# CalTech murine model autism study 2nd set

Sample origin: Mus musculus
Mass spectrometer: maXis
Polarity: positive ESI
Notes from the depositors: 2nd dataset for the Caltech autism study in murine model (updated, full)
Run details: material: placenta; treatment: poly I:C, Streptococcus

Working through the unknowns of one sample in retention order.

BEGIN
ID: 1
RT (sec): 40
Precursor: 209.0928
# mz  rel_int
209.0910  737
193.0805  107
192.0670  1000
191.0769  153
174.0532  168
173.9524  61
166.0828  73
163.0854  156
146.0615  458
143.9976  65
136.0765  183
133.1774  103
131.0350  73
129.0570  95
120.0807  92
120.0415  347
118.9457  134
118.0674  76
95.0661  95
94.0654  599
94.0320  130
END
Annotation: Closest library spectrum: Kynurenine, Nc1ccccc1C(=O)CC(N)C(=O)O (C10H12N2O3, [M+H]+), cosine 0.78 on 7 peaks; too weak to name it. Tentative formulas, best first: C10H13N2O3+ 0.99. The first would be C10H12N2O3 as [M+H]+. Assuming C10H13N2O3+: fragment formulas: 192.0670 C10H10NO3+, 146.0615 C9H8NO+, 136.0765 C8H10NO+, 120.0807 C8H10N+, 94.0654 C6H8N+. Losses from the precursor: NH3 to 192.0670.

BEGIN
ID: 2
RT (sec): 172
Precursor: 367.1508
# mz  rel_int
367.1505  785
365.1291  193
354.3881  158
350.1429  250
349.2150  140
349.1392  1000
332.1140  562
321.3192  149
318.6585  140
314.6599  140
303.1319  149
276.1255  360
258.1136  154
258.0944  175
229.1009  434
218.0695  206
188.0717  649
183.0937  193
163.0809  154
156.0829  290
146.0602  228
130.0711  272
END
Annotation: Ion formula probably C17H23N2O7+.

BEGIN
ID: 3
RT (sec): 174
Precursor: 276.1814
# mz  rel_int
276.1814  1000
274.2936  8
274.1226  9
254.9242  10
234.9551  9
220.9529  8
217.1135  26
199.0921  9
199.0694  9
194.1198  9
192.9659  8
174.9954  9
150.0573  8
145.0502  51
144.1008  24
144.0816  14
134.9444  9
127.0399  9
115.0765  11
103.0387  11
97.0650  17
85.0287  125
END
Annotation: Ion formula probably C13H26NO5+. Confidence 0.56.
Annotated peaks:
m/z 85.0287 C4H5O2+ loss of C9H21NO3
m/z 97.0650 C6H9O+ loss of C7H17NO4
m/z 103.0387 C4H7O3+ loss of C9H19NO2
m/z 115.0765 C6H11O2+ loss of C7H15NO3
m/z 127.0399 C6H7O3+ loss of C7H19NO2
m/z 144.0816 C10H10N+ loss of C3H16O5
m/z 145.0502 C6H9O4+ loss of C7H17NO
m/z 276.1814 C13H26NO5+ (precursor)

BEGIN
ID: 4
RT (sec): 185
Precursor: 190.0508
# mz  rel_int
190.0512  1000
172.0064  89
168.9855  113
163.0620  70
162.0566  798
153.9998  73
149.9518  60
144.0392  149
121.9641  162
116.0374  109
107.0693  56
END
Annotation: [M+H]+ of C10H7NO3; best candidate, uncertain: Kynurenic acid, O=C(O)c1cc(=O)c2ccccc2[nH]1. This scan alone may not settle the call. Confidence 0.67.
Annotated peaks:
m/z 162.0566 C9H8NO2+ loss of CO
m/z 190.0512 C10H8NO3+ (precursor)
Candidates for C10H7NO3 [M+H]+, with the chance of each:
Kynurenic acid, O=C(O)c1cc(=O)c2ccccc2[nH]1, p=0.67
other, p=0.33

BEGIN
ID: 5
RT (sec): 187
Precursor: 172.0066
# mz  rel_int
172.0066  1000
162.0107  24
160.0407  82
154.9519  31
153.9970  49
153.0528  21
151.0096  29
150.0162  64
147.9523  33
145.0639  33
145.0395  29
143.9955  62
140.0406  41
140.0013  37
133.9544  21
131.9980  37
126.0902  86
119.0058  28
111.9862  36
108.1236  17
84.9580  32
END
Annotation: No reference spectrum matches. Formula: undetermined. Losses from the precursor: H2O to 153.9970, C2H4O2 to 111.9862.

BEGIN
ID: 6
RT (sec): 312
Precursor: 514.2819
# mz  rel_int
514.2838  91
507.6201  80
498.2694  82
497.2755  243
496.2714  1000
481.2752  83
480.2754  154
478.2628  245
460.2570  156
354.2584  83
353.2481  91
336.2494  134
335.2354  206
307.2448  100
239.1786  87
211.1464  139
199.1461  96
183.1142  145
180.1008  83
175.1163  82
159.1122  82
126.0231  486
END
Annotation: Composition C26H44NO7S+; not identified further. This scan alone may not settle the call.

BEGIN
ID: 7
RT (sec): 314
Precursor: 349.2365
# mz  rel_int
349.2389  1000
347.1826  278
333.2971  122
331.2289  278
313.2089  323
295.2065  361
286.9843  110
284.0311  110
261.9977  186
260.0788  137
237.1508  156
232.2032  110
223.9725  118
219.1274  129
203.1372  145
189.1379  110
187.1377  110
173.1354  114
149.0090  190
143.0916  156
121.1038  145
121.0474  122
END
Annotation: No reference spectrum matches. Formula: undetermined. Losses from the precursor: 3 H2O to 295.2065.

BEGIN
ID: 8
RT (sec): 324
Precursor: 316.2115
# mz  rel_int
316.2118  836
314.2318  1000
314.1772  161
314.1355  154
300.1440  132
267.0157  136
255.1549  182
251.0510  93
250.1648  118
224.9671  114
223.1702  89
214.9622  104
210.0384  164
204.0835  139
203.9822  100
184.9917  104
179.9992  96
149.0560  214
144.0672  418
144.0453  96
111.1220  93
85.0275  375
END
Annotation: Ion formula probably C16H30NO5+. This scan alone may not settle the call. Much of the strong signal is not assigned to this ion.
